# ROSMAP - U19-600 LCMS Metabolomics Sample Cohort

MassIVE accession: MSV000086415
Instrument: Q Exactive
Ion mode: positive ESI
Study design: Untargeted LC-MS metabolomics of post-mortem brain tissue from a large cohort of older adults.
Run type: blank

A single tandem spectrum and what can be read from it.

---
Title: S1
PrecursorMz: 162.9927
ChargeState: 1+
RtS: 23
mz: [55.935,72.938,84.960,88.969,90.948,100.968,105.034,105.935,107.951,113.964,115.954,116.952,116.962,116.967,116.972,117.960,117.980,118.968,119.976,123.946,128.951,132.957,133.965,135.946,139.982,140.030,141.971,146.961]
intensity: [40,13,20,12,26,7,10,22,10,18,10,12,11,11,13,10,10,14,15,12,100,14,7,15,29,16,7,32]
Reads as inorganic or metal-containing ion. Estimated probability 0.65.
